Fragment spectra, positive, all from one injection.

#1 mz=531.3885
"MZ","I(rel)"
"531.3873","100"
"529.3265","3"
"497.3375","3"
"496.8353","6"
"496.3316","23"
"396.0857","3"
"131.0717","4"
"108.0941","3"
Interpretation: Best ion formula, uncertain: C27H56NaO8+. This ion alone may not settle the call. It comes off at 7.7 min.

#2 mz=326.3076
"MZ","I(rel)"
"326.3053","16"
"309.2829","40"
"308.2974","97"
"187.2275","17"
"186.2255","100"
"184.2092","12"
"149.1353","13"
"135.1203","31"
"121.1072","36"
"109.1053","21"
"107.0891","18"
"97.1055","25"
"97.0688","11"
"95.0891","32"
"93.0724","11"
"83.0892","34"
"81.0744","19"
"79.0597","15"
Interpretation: Precursor loses NH3 to 309.2829, H2O to 308.2974. The ion is C20H40NO2+. This scan alone may not settle the call. It comes off at 7.7 min.

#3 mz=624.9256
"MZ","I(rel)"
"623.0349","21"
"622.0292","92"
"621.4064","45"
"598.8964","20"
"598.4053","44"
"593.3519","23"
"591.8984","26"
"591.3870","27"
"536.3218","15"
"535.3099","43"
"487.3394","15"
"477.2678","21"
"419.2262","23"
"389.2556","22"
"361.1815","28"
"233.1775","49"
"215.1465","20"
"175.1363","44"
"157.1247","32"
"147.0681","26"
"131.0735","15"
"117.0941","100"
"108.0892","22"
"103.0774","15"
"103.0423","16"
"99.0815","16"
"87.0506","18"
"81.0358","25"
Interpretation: Not annotated. It comes off at 7.7 min.

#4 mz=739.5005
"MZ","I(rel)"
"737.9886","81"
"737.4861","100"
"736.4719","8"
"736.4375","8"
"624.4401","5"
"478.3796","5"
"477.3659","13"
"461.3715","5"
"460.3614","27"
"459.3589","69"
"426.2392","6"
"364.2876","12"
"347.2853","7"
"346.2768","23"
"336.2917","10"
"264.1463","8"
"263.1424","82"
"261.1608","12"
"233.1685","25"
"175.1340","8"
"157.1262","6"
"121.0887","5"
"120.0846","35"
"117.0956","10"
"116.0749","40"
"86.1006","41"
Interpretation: Best ion formula, uncertain: C42H67N4O7+. This scan alone may not settle the call. It comes off at 7.9 min.

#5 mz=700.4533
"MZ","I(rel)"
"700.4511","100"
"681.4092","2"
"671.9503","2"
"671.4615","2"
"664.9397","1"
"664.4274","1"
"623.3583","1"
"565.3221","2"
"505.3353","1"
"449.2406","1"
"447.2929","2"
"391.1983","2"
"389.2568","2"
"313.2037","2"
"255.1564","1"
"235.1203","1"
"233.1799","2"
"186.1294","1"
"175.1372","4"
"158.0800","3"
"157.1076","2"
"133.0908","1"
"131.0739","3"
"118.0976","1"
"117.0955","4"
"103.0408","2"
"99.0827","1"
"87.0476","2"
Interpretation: No confident match or formula. It comes off at 7.9 min.

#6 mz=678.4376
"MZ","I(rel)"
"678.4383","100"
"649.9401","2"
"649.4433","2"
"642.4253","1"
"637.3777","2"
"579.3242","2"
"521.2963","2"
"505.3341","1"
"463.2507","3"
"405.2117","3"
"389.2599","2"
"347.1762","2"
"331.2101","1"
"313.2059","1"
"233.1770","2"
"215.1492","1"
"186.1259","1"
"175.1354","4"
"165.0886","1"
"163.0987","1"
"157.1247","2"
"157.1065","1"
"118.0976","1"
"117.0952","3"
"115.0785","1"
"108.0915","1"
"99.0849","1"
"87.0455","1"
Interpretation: Unassigned. It comes off at 8.0 min.

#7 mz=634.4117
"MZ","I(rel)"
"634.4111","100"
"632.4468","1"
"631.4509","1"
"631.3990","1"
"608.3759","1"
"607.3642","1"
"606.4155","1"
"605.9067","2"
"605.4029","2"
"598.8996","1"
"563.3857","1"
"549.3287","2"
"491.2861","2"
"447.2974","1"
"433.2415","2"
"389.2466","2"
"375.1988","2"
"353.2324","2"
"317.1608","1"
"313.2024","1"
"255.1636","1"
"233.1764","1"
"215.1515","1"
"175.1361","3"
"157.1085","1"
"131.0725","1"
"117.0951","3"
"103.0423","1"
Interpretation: Precursor loses CO to 606.4155. It comes off at 8.0 min.

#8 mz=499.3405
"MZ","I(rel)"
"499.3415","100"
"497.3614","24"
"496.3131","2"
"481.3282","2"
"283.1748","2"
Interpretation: Best ion formula, uncertain: C29H48NaO5+. This scan alone may not settle the call. It comes off at 8.1 min.

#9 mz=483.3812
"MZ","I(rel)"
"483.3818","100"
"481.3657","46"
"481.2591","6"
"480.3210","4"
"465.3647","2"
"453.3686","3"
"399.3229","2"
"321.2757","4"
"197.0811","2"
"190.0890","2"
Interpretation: Best ion formula, uncertain: C30H52NaO3+. This scan alone may not settle the call. It comes off at 8.1 min.

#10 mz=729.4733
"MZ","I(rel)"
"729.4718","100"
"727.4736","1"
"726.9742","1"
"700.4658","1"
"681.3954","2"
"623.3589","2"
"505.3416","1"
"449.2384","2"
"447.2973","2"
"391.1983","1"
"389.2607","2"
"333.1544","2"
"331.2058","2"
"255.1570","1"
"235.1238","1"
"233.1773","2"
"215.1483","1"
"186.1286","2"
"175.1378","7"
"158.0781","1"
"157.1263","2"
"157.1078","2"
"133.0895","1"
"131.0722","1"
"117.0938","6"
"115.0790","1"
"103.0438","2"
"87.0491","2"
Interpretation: Unknown. It comes off at 8.1 min.

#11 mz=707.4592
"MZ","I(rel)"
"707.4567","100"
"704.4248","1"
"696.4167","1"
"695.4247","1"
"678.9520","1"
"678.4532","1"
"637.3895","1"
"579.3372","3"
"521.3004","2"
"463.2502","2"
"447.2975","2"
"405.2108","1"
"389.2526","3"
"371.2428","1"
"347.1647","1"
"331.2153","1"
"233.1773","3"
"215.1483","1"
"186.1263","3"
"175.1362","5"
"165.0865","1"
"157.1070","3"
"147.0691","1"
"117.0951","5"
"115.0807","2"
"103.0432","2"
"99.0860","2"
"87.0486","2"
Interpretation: Best ion formula, uncertain: C34H68NaO13+. This scan alone may not settle the call. It comes off at 8.1 min.

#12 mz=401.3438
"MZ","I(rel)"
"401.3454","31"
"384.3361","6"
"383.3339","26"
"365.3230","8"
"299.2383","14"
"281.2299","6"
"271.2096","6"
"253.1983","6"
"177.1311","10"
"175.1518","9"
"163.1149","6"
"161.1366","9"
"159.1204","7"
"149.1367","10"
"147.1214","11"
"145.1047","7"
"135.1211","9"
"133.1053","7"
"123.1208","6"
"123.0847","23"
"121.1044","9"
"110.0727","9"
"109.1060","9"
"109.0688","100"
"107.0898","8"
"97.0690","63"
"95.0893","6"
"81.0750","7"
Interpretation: Precursor loses H2O to 383.3339. Assigned ions: 383.3339 C27H43O+, 365.3230 C27H41+, 299.2383 C21H31O+, 271.2096 C19H27O+. C27H45O2+; most likely C27H44O2 as [M+H]+. No structure assigned. Some main peaks are unassigned, so the spectrum may be mixed. It comes off at 8.2 min.

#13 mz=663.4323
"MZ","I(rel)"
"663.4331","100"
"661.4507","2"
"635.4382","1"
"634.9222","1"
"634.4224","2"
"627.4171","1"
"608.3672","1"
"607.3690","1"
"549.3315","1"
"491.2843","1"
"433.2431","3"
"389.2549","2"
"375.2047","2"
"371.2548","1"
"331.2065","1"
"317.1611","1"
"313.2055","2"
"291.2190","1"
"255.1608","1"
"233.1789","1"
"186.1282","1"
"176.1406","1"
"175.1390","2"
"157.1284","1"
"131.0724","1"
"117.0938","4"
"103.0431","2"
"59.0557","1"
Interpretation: Precursor loses CO to 635.4382, C4H8 to 607.3690. It comes off at 8.2 min.

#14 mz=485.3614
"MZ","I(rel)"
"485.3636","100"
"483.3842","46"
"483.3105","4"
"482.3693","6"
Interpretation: The ion is C29H50NaO4+. This ion alone may not settle the call. It comes off at 8.2 min.

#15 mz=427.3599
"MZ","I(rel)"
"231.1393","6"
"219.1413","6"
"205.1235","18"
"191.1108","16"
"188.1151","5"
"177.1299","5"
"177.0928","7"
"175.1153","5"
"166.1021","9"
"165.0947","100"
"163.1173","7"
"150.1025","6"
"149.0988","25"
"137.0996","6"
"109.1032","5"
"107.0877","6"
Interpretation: Best ion formula, uncertain: C29H47O2+. This scan alone may not settle the call. Some main peaks are unassigned, so the spectrum may be mixed. It comes off at 8.3 min.

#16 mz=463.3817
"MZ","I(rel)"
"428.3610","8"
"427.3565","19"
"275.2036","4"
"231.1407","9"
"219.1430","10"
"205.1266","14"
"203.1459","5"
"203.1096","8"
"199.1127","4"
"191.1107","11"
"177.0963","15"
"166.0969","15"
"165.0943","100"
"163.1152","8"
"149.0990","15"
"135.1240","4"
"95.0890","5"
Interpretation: Best ion formula, uncertain: C29H51O4+. This ion alone may not settle the call. Some main peaks are unassigned, so the spectrum may be mixed. It comes off at 8.3 min.

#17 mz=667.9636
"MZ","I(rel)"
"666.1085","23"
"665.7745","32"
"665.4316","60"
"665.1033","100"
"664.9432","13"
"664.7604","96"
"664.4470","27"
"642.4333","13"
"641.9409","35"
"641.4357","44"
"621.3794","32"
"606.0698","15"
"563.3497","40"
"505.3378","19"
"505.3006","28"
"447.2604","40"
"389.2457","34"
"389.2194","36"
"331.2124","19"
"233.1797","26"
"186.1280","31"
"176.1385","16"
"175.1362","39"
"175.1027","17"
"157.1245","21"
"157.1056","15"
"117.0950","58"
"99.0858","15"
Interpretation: Unassigned. It comes off at 8.5 min.

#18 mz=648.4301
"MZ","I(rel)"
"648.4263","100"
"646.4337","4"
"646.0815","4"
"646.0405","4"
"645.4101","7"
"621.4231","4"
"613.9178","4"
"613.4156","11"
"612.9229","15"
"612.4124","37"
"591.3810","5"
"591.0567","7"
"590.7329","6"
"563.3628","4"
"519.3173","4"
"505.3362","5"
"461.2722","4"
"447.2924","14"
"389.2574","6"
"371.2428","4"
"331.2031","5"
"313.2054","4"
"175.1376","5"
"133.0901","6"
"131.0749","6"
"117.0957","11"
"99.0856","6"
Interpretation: Precursor loses HCN to 621.4231, 2 H2O to 612.4124. It comes off at 8.6 min.

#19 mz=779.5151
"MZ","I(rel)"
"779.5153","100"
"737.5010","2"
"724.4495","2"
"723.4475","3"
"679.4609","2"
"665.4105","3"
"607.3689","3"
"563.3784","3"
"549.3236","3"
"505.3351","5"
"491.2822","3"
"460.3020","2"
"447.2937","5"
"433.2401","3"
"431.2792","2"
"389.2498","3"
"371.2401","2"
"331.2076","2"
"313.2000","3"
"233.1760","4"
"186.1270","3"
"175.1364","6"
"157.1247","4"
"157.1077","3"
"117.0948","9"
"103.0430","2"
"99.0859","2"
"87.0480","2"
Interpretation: Precursor loses C2H2O to 737.5010. It comes off at 8.9 min.

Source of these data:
Mass spectrometer: impact
Study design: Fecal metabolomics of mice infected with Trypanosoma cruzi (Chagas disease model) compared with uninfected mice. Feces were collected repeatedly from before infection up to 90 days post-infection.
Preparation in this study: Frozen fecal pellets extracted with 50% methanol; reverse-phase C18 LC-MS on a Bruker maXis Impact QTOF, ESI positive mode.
Sample: method: LC-MS C18 positive ESI, maXis Impact; run type: pooled QC
